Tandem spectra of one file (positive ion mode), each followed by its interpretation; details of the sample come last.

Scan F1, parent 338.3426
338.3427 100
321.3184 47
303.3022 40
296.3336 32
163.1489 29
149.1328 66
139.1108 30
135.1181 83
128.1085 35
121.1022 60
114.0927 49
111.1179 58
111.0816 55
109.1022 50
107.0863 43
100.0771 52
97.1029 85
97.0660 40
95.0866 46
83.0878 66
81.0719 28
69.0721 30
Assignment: The ion is C22H44NO+. Class: Fatty Acyls. RT = 551 s.
Assigned peaks: m/z 95.0866 C7H11+ | m/z 97.0660 C6H9O+ | m/z 100.0771 C5H10NO+ | m/z 107.0863 C8H11+ | m/z 109.1022 C8H13+ | m/z 111.0816 C7H11O+ | m/z 111.1179 C8H15+ | m/z 114.0927 C6H12NO+ | m/z 121.1022 C9H13+ | m/z 135.1181 C10H15+ | m/z 149.1328 C11H17+ (C11H27NO lost) | m/z 163.1489 C12H19+ (C10H25NO lost) | m/z 296.3336 C20H42N+ (C2H2O lost) | m/z 338.3427 C22H44NO+ (precursor)

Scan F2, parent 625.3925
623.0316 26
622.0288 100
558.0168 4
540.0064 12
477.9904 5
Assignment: Ion formula probably C34H57O10+. The call may need more than this one scan. Much of the strong signal is not assigned to this ion. RT = 405 s

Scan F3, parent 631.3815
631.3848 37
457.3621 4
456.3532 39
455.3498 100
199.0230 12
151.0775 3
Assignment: Ion C34H56NaO9+, likely [M+Na]+ of C34H56O9; structure open. RT = 434 s.
Assigned peaks: m/z 199.0230 C6H8NaO6+ | m/z 455.3498 C28H48NaO3+ (C6H8O6 lost) | m/z 631.3848 C34H56NaO9+ (precursor)

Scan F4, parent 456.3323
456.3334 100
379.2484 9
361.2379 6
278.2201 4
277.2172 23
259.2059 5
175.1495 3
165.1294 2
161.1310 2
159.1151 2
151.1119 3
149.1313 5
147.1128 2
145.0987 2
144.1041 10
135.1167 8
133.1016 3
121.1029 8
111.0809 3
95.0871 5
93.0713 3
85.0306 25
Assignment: Ion formula probably C25H46NO6+. RT = 329 s

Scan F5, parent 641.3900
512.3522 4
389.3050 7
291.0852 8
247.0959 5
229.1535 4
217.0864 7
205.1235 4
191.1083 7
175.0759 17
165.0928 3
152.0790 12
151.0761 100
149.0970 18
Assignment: Ion C34H57O11+, likely [M+H]+ of C34H56O11; structure open. RT = 353 s.
Assigned peaks: m/z 149.0970 C10H13O+ | m/z 151.0761 C9H11O2+ | m/z 175.0759 C11H11O2+ | m/z 191.1083 C12H15O2+ | m/z 205.1235 C13H17O2+ | m/z 217.0864 C13H13O3+ | m/z 389.3050 C25H41O3+

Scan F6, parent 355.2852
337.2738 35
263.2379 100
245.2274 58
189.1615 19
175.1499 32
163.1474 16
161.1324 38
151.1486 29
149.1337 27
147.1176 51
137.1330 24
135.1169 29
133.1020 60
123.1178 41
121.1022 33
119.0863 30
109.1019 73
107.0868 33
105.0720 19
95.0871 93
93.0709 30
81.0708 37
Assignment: Ion C21H39O4+, likely [M+H]+ of C21H38O4; structure open. RT = 453 s.
Assigned peaks: m/z 81.0708 C6H9+ | m/z 93.0709 C7H9+ | m/z 107.0868 C8H11+ | m/z 109.1019 C8H13+ | m/z 119.0863 C9H11+ | m/z 121.1022 C9H13+ | m/z 123.1178 C9H15+ | m/z 133.1020 C10H13+ | m/z 135.1169 C10H15+ | m/z 137.1330 C10H17+ | m/z 147.1176 C11H15+ | m/z 149.1337 C11H17+ | m/z 151.1486 C11H19+ | m/z 161.1324 C12H17+ (C9H22O4 lost) | m/z 245.2274 C18H29+ (C3H10O4 lost) | m/z 263.2379 C18H31O+ (C3H8O3 lost) | m/z 337.2738 C21H37O3+ (H2O lost)

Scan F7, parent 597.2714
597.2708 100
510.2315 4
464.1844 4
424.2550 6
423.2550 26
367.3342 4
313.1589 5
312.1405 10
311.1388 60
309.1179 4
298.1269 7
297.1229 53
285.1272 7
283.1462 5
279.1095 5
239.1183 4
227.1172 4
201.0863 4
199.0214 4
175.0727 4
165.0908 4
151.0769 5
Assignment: Ion C34H37N4O6+, likely [M+H]+ of C34H36N4O6; structure open. Class: Tetrapyrroles and derivatives. RT = 351 s.
Possible structures for C34H36N4O6 [M+H]+ (probability): C=CC1=C(C)C(C=c2[nH]c(=Cc3[nH]c(C=C4NC(=O)C(C)=C4C=C)c(C)c3CCC(=O)OC)c(CCC(=O)O)c2C)=NC1=O (in silico), p=0.07 | C=CC1=C(C)C(C=c2[nH]c(=Cc3[nH]c(C=C4NC(=O)C(C)=C4C=C)c(C)c3CCC(=O)O)c(CCC(=O)OC)c2C)=NC1=O (in silico), p=0.05 | other, p=0.88
Assigned peaks: m/z 151.0769 C9H11O2+ | m/z 165.0908 C10H13O2+ | m/z 175.0727 C6H11N2O4+ | m/z 239.1183 C15H15N2O+ | m/z 279.1095 C12H15N4O4+ | m/z 283.1462 C17H19N2O2+ | m/z 297.1229 C14H19NO6+• | m/z 311.1388 C18H19N2O3+ | m/z 313.1589 C23H21O+ | m/z 464.1844 C25H26N3O6+ (C9H11N lost) | m/z 510.2315 C32H32NO5+ (C2H5N3O lost) | m/z 597.2708 C34H37N4O6+ (precursor)

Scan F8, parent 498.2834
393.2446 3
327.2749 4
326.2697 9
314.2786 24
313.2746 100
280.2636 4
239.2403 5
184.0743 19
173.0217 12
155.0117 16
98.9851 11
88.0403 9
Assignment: Likely the lipid LPS 16:0 (C22H44NO9P, [M+H]+). RT = 381 s.
Assigned peaks: m/z 88.0403 C3H6NO2+ | m/z 98.9851 H4O4P+ | m/z 155.0117 C3H8O5P+ | m/z 173.0217 C3H10O6P+ | m/z 184.0743 C5H15NO4P+ | m/z 313.2746 C19H37O3+ (C3H8NO6P lost) | m/z 326.2697 C19H36NO3+ (C3H9O6P lost)

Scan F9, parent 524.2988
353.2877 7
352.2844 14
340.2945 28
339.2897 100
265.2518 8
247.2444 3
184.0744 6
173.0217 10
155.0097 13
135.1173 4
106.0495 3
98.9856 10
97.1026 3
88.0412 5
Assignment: A weak lead: LPS 18:1, C24H46NO9P, [M+H]+. RT = 391 s.
Assigned peaks: m/z 135.1173 C10H15+ | m/z 173.0217 C3H10O6P+ | m/z 184.0744 C5H15NO4P+ | m/z 339.2897 C21H39O3+ (C3H8NO6P lost) | m/z 352.2844 C21H38NO3+ (C3H9O6P lost)

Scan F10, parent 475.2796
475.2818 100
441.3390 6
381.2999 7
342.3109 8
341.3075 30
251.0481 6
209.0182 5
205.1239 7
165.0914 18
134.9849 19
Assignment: Ion C22H45NaO7P+, likely [M+Na]+ of C22H45O7P; structure open. Class: Glycerophospholipids. RT = 485 s.
Possible structures for C22H45O7P [M+Na]+ (probability): CCCCCCCCCCCCCCCCCC(=O)OCC(O)COP(=O)(O)OC, p=0.46 | CCCCCCCCCCCCCCCCOCC(COP(=O)(O)OC)OC(C)=O (in silico), p=0.04 | other, p=0.50
Assigned peaks: m/z 134.9849 C3H4O4P+ | m/z 165.0914 C10H13O2+ | m/z 205.1239 C13H17O2+ | m/z 341.3075 C21H41O3+ (CH4NaO4P lost) | m/z 381.2999 C21H42NaO4+ (CH3O3P lost) | m/z 475.2818 C22H45NaO7P+ (precursor)

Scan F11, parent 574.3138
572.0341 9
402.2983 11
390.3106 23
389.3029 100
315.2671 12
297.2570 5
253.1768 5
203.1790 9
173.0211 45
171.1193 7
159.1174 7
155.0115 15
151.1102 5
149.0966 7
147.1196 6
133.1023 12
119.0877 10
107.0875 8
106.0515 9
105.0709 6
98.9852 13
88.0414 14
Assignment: The ion is C28H49NO9P+. This scan alone may not settle the call. RT = 399 s

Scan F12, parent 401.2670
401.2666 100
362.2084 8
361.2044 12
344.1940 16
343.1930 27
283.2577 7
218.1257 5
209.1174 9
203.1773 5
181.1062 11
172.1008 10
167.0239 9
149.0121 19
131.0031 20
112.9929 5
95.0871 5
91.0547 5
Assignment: The ion is C23H38NaO4+. Another ion of the same compound would help confirm this. RT = 456 s

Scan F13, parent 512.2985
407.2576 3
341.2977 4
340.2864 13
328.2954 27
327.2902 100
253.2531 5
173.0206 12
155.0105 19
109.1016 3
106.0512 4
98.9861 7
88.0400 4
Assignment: Likely the lipid LPS 17:0 (C23H46NO9P, [M+H]+). RT = 399 s.
Assigned peaks: m/z 88.0400 C3H6NO2+ | m/z 155.0105 C3H8O5P+ | m/z 253.2531 C17H33O+ | m/z 327.2902 C20H39O3+ (C3H8NO6P lost) | m/z 340.2864 C20H38NO3+ (C3H9O6P lost)

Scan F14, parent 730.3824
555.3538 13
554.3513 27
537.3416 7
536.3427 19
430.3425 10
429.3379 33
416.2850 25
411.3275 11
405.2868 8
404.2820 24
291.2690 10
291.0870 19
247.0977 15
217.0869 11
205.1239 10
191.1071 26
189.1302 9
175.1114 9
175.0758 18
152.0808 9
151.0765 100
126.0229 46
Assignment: Ion C36H60NO12S+, likely [M+H]+ of C36H59NO12S; structure open. RT = 354 s.
Possible structures for C36H59NO12S [M+H]+ (probability): Cc1c(OC2OC(C(=O)O)C(O)C(O)C2O)cc2c(c1C)OC(C)(CCCC(C)CCCC(C)CCCC(C)C(=O)NCCS(=O)(=O)O)CC2 (in silico), p=0.17 | other, p=0.83
Assigned peaks: m/z 126.0229 C2H8NO3S+ | m/z 151.0765 C9H11O2+ | m/z 175.0758 C11H11O2+ | m/z 191.1071 C12H15O2+ | m/z 205.1239 C13H17O2+ | m/z 217.0869 C13H13O3+ | m/z 247.0977 C14H15O4+ | m/z 291.0870 C15H15O6+ | m/z 291.2690 C20H35O+ | m/z 404.2820 C24H38NO4+ | m/z 411.3275 C28H43O2+ | m/z 416.2850 C22H42NO4S+ | m/z 429.3379 C28H45O3+

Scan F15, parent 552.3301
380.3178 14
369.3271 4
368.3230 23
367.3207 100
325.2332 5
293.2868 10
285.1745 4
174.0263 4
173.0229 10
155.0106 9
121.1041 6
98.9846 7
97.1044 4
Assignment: A weak lead: LPS 20:1, C26H50NO9P, [M+H]+. RT = 427 s.
Assigned peaks: m/z 98.9846 H4O4P+ | m/z 155.0106 C3H8O5P+ | m/z 367.3207 C23H43O3+ (C3H8NO6P lost) | m/z 380.3178 C23H42NO3+ (C3H9O6P lost)

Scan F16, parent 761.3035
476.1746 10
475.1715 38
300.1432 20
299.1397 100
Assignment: Tentatively Bilirubin glucuronide, C=CC1=C(C)C(=Cc2[nH]c(Cc3[nH]c(C=C4NC(=O)C(C)=C4C=C)c(C)c3CCC(=O)O)c(CCC(=O)OC3OC(C(=O)O)C(O)C(O)C3O)c2C)NC1=O or a related isomer (C39H44N4O12, [M+H]+). Class: Tetrapyrroles and derivatives. RT = 327 s.
Possible structures for C39H44N4O12 [M+H]+ (probability): Bilirubin glucuronide, C=CC1=C(C)C(=Cc2[nH]c(Cc3[nH]c(C=C4NC(=O)C(C)=C4C=C)c(C)c3CCC(=O)O)c(CCC(=O)OC3OC(C(=O)O)C(O)C(O)C3O)c2C)NC1=O, p=0.23 | mono(glucosyluronic acid)bilirubin, C=CC1=C(C)C(=Cc2[nH]c(Cc3[nH]c(C=C4NC(=O)C(C)=C4C=C)c(C)c3CCC(=O)OC3OC(C(=O)O)C(O)C(O)C3O)c(CCC(=O)O)c2C)NC1=O, p=0.21 | C=CC1=C(C)C(=Cc2[nH]c(Cc3[nH]c(C=C4NC(=O)C(C)=C4C=C)c(C)c3CCC(=O)O)c(CCC(=O)OC3C(O)C(O)OC(C(=O)O)C3O)c2C)NC1=O, p=0.03 | C=CC1=C(C)C(=Cc2[nH]c(Cc3[nH]c(C=C4NC(=O)C(C)=C4C=C)c(C)c3CCC(=O)O)c(CCC(=O)OC3C(O)OC(C(=O)O)C(O)C3O)c2C)NC1=O, p=0.03 | other, p=0.50
Assigned peaks: m/z 299.1397 C17H19N2O3+ | m/z 475.1715 C23H27N2O9+

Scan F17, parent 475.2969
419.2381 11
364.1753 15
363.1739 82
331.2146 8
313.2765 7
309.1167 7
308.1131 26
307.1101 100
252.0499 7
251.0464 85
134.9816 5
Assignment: Ion C28H44O4P+, likely [M+H]+ of C28H43O4P; structure open. Class: Organic phosphoric acids and derivatives. RT = 476 s.
Possible structures for C28H43O4P [M+H]+ (probability): bis(2,4-ditert-butylphenyl) hydrogen phosphate, CC(C)(C)c1ccc(OP(=O)(O)Oc2ccc(C(C)(C)C)cc2C(C)(C)C)c(C(C)(C)C)c1, p=0.30 | bis(2,6-ditert-butylphenyl) hydrogen phosphate, CC(C)(C)c1cccc(C(C)(C)C)c1OP(=O)(O)Oc1c(C(C)(C)C)cccc1C(C)(C)C, p=0.07 | CC(C)(C)CC(C)(C)c1ccc(OP(=O)(O)Oc2ccc(C(C)(C)CC(C)(C)C)cc2)cc1, p=0.04 | bis(3,5-ditert-butylphenyl) hydrogen phosphate, CC(C)(C)c1cc(OP(=O)(O)Oc2cc(C(C)(C)C)cc(C(C)(C)C)c2)cc(C(C)(C)C)c1, p=0.03 | other, p=0.56
Assigned peaks: m/z 251.0464 C12H12O4P+ | m/z 307.1101 C16H20O4P+ (C12H24 lost) | m/z 363.1739 C20H28O4P+ (C8H16 lost) | m/z 419.2381 C24H36O4P+ (C4H8 lost)

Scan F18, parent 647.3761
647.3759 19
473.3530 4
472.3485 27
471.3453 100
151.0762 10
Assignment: Ion C34H56NaO10+, likely [M+Na]+ of C34H56O10; structure open. RT = 385 s.
Assigned peaks: m/z 151.0762 C9H11O2+ | m/z 471.3453 C28H48NaO4+ (C6H8O6 lost) | m/z 647.3759 C34H56NaO10+ (precursor)

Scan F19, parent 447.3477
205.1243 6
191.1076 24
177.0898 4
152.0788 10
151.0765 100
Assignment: Tentatively 13'-Carboxy-gamma-tocopherol, Cc1c(O)cc2c(c1C)OC(C)(CCCC(C)CCCC(C)CCCC(C)C(=O)O)CC2 or a related isomer (C28H46O4, [M+H]+). Class: Prenol lipids. RT = 425 s.
Possible structures for C28H46O4 [M+H]+ (probability): 13'-Carboxy-gamma-tocopherol, Cc1c(O)cc2c(c1C)OC(C)(CCCC(C)CCCC(C)CCCC(C)C(=O)O)CC2, p=0.44 | CC1=C(C)C(=O)C(CCC(C)CCCC(C)CCCC(C)CCCC(C)C(=O)O)=CC1=O, p=0.11 | COc1cc(C)c2c(c1)CCC(C)(CCCC(C)CCCC(C)CCCC(C)C(=O)O)O2, p=0.03 | other, p=0.42
Assigned peaks: m/z 151.0765 C9H11O2+ | m/z 191.1076 C12H15O2+

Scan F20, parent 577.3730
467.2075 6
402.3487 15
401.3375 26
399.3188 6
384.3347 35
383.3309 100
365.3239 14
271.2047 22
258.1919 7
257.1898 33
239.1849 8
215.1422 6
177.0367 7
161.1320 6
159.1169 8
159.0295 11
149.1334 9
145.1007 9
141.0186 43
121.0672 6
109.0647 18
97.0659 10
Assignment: Ion C33H53O8+, likely [M+H]+ of C33H52O8; structure open. Class: Steroids and steroid derivatives. RT = 382 s.
Assigned peaks: m/z 97.0659 C6H9O+ | m/z 109.0647 C7H9O+ | m/z 141.0186 C6H5O4+ | m/z 149.1334 C11H17+ | m/z 159.0295 C6H7O5+ | m/z 159.1169 C12H15+ | m/z 257.1898 C18H25O+ | m/z 383.3309 C27H43O+ (C6H10O7 lost) | m/z 402.3487 C27H46O2+•

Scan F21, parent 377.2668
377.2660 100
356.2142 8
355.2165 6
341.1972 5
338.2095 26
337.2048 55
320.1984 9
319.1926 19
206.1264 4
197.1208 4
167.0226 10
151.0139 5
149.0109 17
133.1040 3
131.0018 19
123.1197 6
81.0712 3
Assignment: The ion is C21H38NaO4+. Another ion of the same compound would help confirm this. Much of the strong signal is not assigned to this ion. RT = 459 s

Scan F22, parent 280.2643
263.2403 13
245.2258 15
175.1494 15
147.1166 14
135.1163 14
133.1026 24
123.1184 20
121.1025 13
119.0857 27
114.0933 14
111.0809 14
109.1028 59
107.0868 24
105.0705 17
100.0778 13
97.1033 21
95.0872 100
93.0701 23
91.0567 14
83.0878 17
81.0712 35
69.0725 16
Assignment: The ion is C18H34NO+. This scan alone may not settle the call. Much of the strong signal is not assigned to this ion. RT = 449 s

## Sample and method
Organism: Mus musculus
Instrument: impact
Method: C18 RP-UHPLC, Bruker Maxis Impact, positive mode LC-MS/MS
